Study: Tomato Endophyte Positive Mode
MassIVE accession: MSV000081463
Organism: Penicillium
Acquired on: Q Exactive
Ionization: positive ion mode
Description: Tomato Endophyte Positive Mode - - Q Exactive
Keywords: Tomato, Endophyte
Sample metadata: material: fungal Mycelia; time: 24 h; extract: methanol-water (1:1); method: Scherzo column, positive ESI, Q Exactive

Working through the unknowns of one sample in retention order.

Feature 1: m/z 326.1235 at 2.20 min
'70.0655' '2866' "C4H8N+" | '97.0287' '3220' "C5H5O2+" | '107.0494' '3195' "C7H7O+" | '119.0494' '4126' "C8H7O+" | '123.0442' '6616' "C7H7O2+" |
'136.0759' '7128' "C8H10NO+ (C7H10O6 lost)" | '147.0443' '3144' "C9H7O2+ (C6H13NO5 lost)" | '148.0759' '7377' "C9H10NO+ (C6H10O6 lost)" | '165.0550' '6225' "C9H9O3+ (C6H11NO4 lost)" | '182.0815' '4270' "C9H12NO3+ (C6H8O4 lost)" |
'280.1179' '7089' "C14H18NO5+ (CH2O2 lost)" | '281.1859' '2717' | '308.1127' '9999' "C15H18NO6+ (H2O lost)" | '326.1242' '7846' "C15H20NO7+ precursor"
Result: Likely N-Fructosyl tyrosine, O=C(O)C(Cc1ccc(O)cc1)NCC1(O)OC(CO)C(O)C1O or a close isomer (C15H21NO8, [M+H-H2O]+). Likely class: Carboxylic acids and derivatives. Confidence 0.72.
Candidates for C15H21NO8 [M+H-H2O]+, with the chance of each: 0.25 N-Fructosyl tyrosine, O=C(O)C(Cc1ccc(O)cc1)NCC1(O)OC(CO)C(O)C1O | 0.12 N-(1-deoxy-fructopyranos-1-yl)-tyrosine betaine, O=C(O)C(Cc1ccc(O)cc1)NCC1(O)OCC(O)C(O)C1O | 0.08 O=C(O)C(Cc1ccc(O)cc1)NCC(=O)C(O)C(O)C(O)CO | 0.07 O=C(O)C(Cc1ccc(O)cc1)NC1(CO)OC(CO)C(O)C1O | 0.48 something else

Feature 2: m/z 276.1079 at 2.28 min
'84.0447' '1557' "C4H6NO+ (C7H12O6 lost)" | '86.0966' '4531' "C5H12N+ (C6H6O7 lost)" | '88.0395' '2556' "C3H6NO2+ (C8H12O5 lost)" | '97.0286' '1661' "C5H5O2+ (C6H13NO5 lost)" | '128.0707' '4553' "C6H10NO2+ (C5H8O5 lost)" |
'132.1020' '2585' "C6H14NO2+ (C5H4O5 lost)" | '166.0866' '9999' "C9H12NO2+ (C2H6O5 lost)" | '194.0815' '3549' "C10H12NO3+ (CH6O4 lost)" | '212.0923' '3960' "C10H14NO4+ (CH2O2 + H2O lost)" | '212.1280' '2300' |
'230.1037' '2602' "C10H16NO5+ (CH2O2 lost)" | '230.1389' '7787' | '258.1337' '6445' | '276.1080' '3972' "C11H18NO7+ precursor"
Result: C11H18NO7+; most likely C11H17NO7 as [M+H]+. No structure assigned. Likely class: Carboxylic acids and derivatives. Confidence 0.78.
Candidates for C11H17NO7 [M+H]+, with the chance of each: 0.09 O=C(O)CCCC(C(=O)O)N1CC(O)CC1C(=O)O | 0.06 CC(=O)CCC(NC(CCC(=O)O)C(=O)O)C(=O)O (in silico) | 0.85 something else

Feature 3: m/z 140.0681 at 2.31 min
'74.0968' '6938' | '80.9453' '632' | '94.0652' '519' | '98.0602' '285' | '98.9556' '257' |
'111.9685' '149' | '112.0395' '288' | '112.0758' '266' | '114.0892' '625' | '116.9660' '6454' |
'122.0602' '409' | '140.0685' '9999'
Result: Likely inorganic or metal-containing ion. This scan alone may not settle the call. Confidence 0.78.

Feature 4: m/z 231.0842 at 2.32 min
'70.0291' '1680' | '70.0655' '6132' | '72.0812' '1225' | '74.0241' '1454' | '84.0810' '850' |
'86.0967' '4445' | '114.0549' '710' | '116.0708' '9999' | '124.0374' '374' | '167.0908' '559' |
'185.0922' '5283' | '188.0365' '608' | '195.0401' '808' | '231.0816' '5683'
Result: Small ions: 114.0549 C5H8NO2+, 84.0810 C5H10N+, 74.0241 C2H4NO2+, 72.0812 C4H10N+, 70.0655 C4H8N+, 70.0291 C3H4NO+. Commonly read as 70.0655 (proline immonium), though other structures fit. No confident formula. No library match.

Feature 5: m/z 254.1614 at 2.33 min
'70.0655' '704' "C4H8N+ (C7H12N4O2 lost)" | '84.0809' '333' | '98.0601' '751' "C5H8NO+ (C6H12N4O lost)" | '125.0711' '904' "C6H9N2O+ (C5H11N3O lost)" | '125.1075' '528' "C7H13N2+ (C4H7N3O2 lost)" |
'166.1342' '334' | '167.1181' '1877' "C9H15N2O+ (C2H5N3O lost)" | '194.1290' '1936' "C10H16N3O+ (CH4N2O lost)" | '195.1130' '9999' "C10H15N2O2+ (CH5N3 lost)" | '209.1652' '625' |
'237.1352' '460' "C11H17N4O2+ (NH3 lost)" | '254.1618' '7861' "C11H20N5O2+ precursor"
Result: Tentatively Verpacamide A, NC(N)=NCCCC1NC(=O)C2CCCN2C1=O or a related isomer (C11H19N5O2, [M+H]+). Likely class: Carboxylic acids and derivatives. Confidence 0.60.
Candidates for C11H19N5O2 [M+H]+, with the chance of each: 0.60 Verpacamide A, NC(N)=NCCCC1NC(=O)C2CCCN2C1=O | 0.40 something else

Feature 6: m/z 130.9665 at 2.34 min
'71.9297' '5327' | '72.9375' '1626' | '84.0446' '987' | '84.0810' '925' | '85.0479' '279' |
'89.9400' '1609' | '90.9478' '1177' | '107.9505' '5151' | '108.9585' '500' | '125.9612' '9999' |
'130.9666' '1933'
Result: Likely inorganic or metal-containing ion. Confidence 0.80.

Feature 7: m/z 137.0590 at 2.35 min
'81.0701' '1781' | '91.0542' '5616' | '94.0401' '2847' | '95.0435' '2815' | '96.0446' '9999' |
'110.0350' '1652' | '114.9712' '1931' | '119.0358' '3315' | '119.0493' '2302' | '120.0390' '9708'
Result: Losses from the precursor: H2O to 119.0493, CH2O2 to 91.0542. Small ions: 110.0350 C4H4N3O+, 96.0446 C5H6NO+, 94.0401 C4H4N3+, 91.0542 C7H7+, 81.0701 C6H9+. Commonly read as 91.0542 (benzyl or tropylium), though other structures fit. No confident formula. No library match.

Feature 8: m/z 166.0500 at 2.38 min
'95.0493' '983' "C6H7O+ (C2HNO2 lost)" | '107.0367' '118' | '108.0445' '221' "C6H6NO+ (C2H2O2 lost)" | '110.0602' '1180' "C6H8NO+ (C2O2 lost)" | '120.0810' '1337' |
'122.0603' '479' "C7H8NO+ (CO2 lost)" | '123.0443' '514' "C7H7O2+ (HNCO lost)" | '124.0469' '150' | '138.0552' '546' "C7H8NO2+ (CO lost)" | '138.0918' '99' |
'142.9675' '315' | '151.0267' '572' "C7H5NO3+•" | '161.0116' '143' | '166.0502' '9999' "C8H8NO3+ precursor"
Result: C8H8NO3+; most likely C8H7NO3 as [M+H]+. No structure assigned. Confidence 0.87.
Candidates for C8H7NO3 [M+H]+, with the chance of each: 0.45 Coixol, COc1ccc2nc(O)oc2c1 | 0.11 5-methoxy-3H-1,3-benzoxazol-2-one, COc1ccc2oc(=O)[nH]c2c1 | 0.44 something else

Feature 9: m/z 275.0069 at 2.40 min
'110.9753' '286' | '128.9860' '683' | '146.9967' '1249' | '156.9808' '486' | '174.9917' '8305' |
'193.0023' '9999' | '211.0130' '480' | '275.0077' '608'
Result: Likely metal adduct ion. Confidence 0.89.

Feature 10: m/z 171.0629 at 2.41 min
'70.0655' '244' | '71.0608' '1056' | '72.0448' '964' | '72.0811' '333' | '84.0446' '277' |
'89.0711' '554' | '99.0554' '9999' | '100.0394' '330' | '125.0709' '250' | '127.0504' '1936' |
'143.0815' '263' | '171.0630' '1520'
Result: Ion formula probably C6H12NaO4+. This spectrum alone may not be enough to confirm it. Some main peaks are unassigned, so the spectrum may be mixed.

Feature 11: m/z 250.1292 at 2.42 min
'84.0446' '6694' "C4H6NO+ (C6H14O5 lost)" | '96.0445' '1042' "C5H6NO+ (C5H14O5 lost)" | '98.0602' '1362' "C5H8NO+ (C5H12O5 lost)" | '102.0552' '994' "C4H8NO2+ (C6H12O4 lost)" | '126.0551' '9999' "C6H8NO2+ (C4H12O4 lost)" |
'130.0864' '1131' "C6H12NO2+ (C4H8O4 lost)" | '138.0551' '9057' "C7H8NO2+ (C3H12O4 lost)" | '144.0657' '2605' "C6H10NO3+ (C4H10O3 lost)" | '168.0660' '1786' "C8H10NO3+ (C2H10O3 lost)" | '176.0922' '1194' "C7H14NO4+ (C3H6O2 lost)" |
'186.0760' '1277' "C8H12NO4+ (C2H8O2 lost)" | '204.0870' '2522' "C8H14NO5+ (C2H6O lost)" | '204.1230' '913' "C9H18NO4+ (CH2O2 lost)" | '250.1280' '1332' "C10H20NO6+ precursor"
Result: Tentatively CCOC1OC(CO)C(O)C(O)C1NC(C)=O or a related isomer (C10H19NO6, [M+H]+). Likely class: Organooxygen compounds. Confidence 0.52.
Candidates for C10H19NO6 [M+H]+, with the chance of each: 0.48 CCOC1OC(CO)C(O)C(O)C1NC(C)=O | 0.52 something else

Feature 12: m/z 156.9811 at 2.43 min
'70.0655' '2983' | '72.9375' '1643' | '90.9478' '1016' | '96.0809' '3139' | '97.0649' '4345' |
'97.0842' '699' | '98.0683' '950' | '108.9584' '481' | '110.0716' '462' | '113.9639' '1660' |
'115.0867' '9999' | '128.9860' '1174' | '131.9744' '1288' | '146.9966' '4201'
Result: Losses from the precursor: CO to 128.9860. No confident formula. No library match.

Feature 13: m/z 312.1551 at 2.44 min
'70.0655' '1327' "C4H8N+" | '84.0810' '469' "C5H10N+" | '86.0602' '1733' "C4H8NO+" | '94.0653' '1307' "C6H8N+" | '100.0758' '568' "C5H10NO+" |
'112.0758' '3335' "C6H10NO+" | '116.0707' '1081' "C5H10NO2+ (C9H12N2O3 lost)" | '140.0706' '746' "C7H10NO2+ (C7H12N2O3 lost)" | '141.1023' '730' "C7H13N2O+ (C7H9NO4 lost)" | '153.1025' '1670' "C8H13N2O+ (C6H9NO4 lost)" |
'169.0974' '2217' "C8H13N2O2+ (C6H9NO3 lost)" | '197.0923' '1632' "C9H13N2O3+ (C5H9NO2 lost)" | '199.1079' '9999' "C9H15N2O3+ (C5H7NO2 lost)" | '312.1557' '6513' "C14H22N3O5+ precursor"
Result: Ion formula probably C14H22N3O5+. Confidence 0.89.
Candidates for C14H21N3O5 [M+H]+, with the chance of each: 0.15 CC(=O)N1CCCC1C(=O)NCC(=O)N1CCCC1C(=O)O | 0.85 something else

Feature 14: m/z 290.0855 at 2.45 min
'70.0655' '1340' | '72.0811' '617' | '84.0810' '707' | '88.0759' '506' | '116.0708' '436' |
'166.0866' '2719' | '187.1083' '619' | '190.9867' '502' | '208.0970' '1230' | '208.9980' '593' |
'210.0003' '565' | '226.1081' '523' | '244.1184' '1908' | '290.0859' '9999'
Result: Small ions: 116.0708 C5H10NO2+, 88.0759 C4H10NO+, 84.0810 C5H10N+, 72.0811 C4H10N+, 70.0655 C4H8N+. Commonly read as 84.0810 (lysine or pipecolate immonium), 70.0655 (proline immonium), though other structures fit. No confident formula. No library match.

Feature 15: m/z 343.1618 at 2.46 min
'70.0655' '3369' "C4H8N+" | '71.0495' '721' "C4H7O+" | '86.0967' '1543' "C5H12N+" | '116.0708' '2314' "C5H10NO2+" | '150.0663' '656' "C7H8N3O+ (C7H15NO5 lost)" |
'158.0816' '771' "C7H12NO3+ (C7H11N3O3 lost)" | '178.0979' '2096' "C9H12N3O+ (C5H11NO5 lost)" | '186.0877' '489' "C7H12N3O3+ (C7H11NO3 lost)" | '202.0976' '858' "C11H12N3O+ (C3H11NO5 lost)" | '220.1086' '1346' "C11H14N3O2+ (C3H9NO4 lost)" |
'238.1189' '1750' "C11H16N3O3+ (C3H7NO3 lost)" | '301.1505' '1321' "C12H21N4O5+ (C2H2O lost)" | '325.1512' '1078' "C14H21N4O5+ (H2O lost)" | '343.1619' '9999' "C14H23N4O6+ precursor"
Result: C14H23N4O6+; most likely C14H22N4O6 as [M+H]+. No structure assigned. Likely class: Carboxylic acids and derivatives. Confidence 0.80.

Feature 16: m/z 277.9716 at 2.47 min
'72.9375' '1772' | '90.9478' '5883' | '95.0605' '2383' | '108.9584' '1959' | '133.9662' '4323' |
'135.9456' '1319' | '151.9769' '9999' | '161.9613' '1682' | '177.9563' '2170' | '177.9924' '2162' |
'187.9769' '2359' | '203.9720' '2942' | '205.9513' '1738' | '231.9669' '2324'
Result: Likely inorganic or metal-containing ion. Confidence 0.80.

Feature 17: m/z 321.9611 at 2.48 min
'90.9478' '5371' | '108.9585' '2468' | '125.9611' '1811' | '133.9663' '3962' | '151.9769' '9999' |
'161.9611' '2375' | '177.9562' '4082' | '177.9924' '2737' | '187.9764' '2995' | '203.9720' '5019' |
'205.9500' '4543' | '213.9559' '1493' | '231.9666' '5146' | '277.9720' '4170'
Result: Likely inorganic or metal-containing ion. Confidence 0.80.

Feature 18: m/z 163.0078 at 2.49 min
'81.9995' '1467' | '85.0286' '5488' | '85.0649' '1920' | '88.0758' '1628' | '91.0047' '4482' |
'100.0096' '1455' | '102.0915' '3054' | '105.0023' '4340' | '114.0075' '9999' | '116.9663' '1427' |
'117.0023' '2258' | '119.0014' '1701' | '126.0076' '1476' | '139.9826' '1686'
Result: Losses from the precursor: CH2O2 to 117.0023, C2H6O to 116.9663. Small ions: 85.0286 C4H5O2+. No confident formula. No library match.

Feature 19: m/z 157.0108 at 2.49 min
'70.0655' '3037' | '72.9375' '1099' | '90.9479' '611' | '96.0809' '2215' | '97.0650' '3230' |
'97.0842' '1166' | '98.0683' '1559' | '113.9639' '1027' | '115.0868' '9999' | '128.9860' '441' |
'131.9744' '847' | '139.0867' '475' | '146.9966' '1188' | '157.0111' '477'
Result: No confident formula. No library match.

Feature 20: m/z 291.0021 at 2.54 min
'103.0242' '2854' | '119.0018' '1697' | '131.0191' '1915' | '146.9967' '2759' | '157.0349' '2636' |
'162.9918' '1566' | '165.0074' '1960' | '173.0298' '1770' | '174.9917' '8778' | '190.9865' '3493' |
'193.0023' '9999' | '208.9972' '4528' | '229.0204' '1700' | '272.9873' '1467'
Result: No confident formula. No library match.

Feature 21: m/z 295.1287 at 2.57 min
'84.0810' '7890' "C5H10N+" | '85.0650' '965' "C5H9O+" | '86.0966' '454' "C5H12N+" | '88.0217' '4345' | '124.0395' '1360' "C6H6NO2+ (C8H13NO3 lost)" |
'126.0915' '1587' "C7H12NO+ (C7H7NO4 lost)" | '130.0864' '3213' "C6H12NO2+ (C8H7NO3 lost)" | '134.0272' '6030' | '160.0432' '539' | '172.0971' '831' "C8H14NO3+ (C6H5NO2 lost)" |
'209.0923' '654' "C10H13N2O3+ (C4H6O2 lost)" | '259.1372' '513' | '277.1474' '762' | '295.1284' '9999' "C14H19N2O5+ precursor"
Result: C14H19N2O5+; most likely C14H18N2O5 as [M+H]+. No structure assigned. This scan alone may not settle the call. Confidence 0.73.
Candidates for C14H18N2O5 [M+H]+, with the chance of each: 0.13 CC(=O)NC(CCCC[n+]1cccc(C(=O)[O-])c1)C(=O)O (in silico) | 0.87 something else

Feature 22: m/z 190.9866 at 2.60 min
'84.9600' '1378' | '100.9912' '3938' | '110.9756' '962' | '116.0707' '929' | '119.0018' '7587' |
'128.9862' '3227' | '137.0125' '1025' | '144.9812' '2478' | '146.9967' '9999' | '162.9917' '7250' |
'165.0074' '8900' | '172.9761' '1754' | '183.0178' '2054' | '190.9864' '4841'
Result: Probably not a sample metabolite as such: calcium adduct ion, CaC4H7O6+. Confidence 0.96.

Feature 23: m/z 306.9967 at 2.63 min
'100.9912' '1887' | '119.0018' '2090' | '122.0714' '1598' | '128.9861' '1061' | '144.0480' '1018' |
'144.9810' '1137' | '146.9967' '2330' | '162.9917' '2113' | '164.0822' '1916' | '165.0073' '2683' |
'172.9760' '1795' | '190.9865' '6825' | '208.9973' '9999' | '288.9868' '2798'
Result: Probably not a sample metabolite as such: calcium adduct ion, CaC8H11O10+. Confidence 0.92.

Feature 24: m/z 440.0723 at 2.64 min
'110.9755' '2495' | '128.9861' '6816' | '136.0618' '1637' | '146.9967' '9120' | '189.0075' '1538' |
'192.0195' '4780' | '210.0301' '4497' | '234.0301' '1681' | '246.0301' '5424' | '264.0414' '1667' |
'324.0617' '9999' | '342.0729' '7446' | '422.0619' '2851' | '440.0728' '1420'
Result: Losses from the precursor: H2O to 422.0619, C6H8O6 to 264.0414. Small ions: 136.0618 C5H6N5+. Commonly read as 136.0618 (protonated adenine), though other structures fit. Tentative formulas, best first: C12H18N5O11S+ (97% of fragment height). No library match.

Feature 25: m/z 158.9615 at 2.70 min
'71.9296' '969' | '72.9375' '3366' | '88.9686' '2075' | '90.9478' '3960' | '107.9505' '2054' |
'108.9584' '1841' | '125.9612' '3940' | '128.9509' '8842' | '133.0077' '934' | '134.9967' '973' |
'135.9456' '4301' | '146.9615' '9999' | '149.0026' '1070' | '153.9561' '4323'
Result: Likely inorganic or metal-containing ion. Confidence 0.80.

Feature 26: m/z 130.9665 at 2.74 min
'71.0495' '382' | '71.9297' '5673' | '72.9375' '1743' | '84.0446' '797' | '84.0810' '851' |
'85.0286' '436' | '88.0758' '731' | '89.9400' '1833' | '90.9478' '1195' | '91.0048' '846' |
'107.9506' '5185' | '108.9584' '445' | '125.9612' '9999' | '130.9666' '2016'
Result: Likely inorganic or metal-containing ion. Confidence 0.80.

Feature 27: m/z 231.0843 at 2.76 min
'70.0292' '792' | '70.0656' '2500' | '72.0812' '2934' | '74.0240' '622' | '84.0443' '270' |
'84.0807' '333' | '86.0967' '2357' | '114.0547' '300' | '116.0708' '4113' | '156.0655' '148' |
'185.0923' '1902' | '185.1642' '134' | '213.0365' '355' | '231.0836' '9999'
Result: Small ions: 114.0547 C5H8NO2+, 84.0807 C5H10N+, 84.0443 C4H6NO+, 74.0240 C2H4NO2+, 72.0812 C4H10N+, 70.0656 C4H8N+, 70.0292 C3H4NO+. Commonly read as 70.0656 (proline immonium), though other structures fit. No confident formula. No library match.

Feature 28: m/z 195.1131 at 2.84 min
'70.0655' '1084' "C4H8N+ (C6H7NO2 lost)" | '98.0602' '940' "C5H8NO+ (C5H7NO lost)" | '110.0713' '182' | '122.0966' '223' "C8H12N+ (C2H3NO2 lost)" | '125.0711' '2580' "C6H9N2O+ (C4H6O lost)" |
'135.0442' '224' "C8H7O2+ (C2H8N2 lost)" | '136.0476' '537' | '137.1073' '259' "C8H13N2+ (C2H2O2 lost)" | '138.0664' '1157' | '149.1076' '266' "C9H13N2+ (CH2O2 lost)" |
'151.1232' '218' "C9H15N2+ (CO2 lost)" | '167.1181' '1988' "C9H15N2O+ (CO lost)" | '184.9565' '382' | '195.1127' '9999' "C10H15N2O2+ precursor"
Result: C10H15N2O2+; most likely C10H14N2O2 as [M+H]+. No structure assigned. Likely class: Carboxylic acids and derivatives. Confidence 0.90.
Candidates for C10H14N2O2 [M+H]+, with the chance of each: 0.27 O=C1C2CCCN2C(=O)C2CCCN12 | 0.18 C=CCC1NC(=O)C2CCCN2C1=O | 0.55 something else

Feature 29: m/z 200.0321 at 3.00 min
'74.0240' '1321' "C2H4NO2+ (C2H7O4P lost)" | '74.0604' '2544' "C3H8NO+ (CH3O5P lost)" | '84.0446' '346' | '102.0551' '9999' "C4H8NO2+ (*CCC(N)C(=O)O)" | '200.0325' '272' "C4H11NO6P+ precursor"
Result: Likely o-phosphohomoserine, NC(CCOP(=O)(O)O)C(=O)O (C4H10NO6P, [M+H]+). Likely class: Carboxylic acids and derivatives. Confidence 0.75.
Candidates for C4H10NO6P [M+H]+, with the chance of each: 0.75 o-phosphohomoserine, NC(CCOP(=O)(O)O)C(=O)O | 0.04 phosphono (2S)-2-amino-4-hydroxybutanoate, NC(CCO)C(=O)OP(=O)(O)O | 0.21 something else
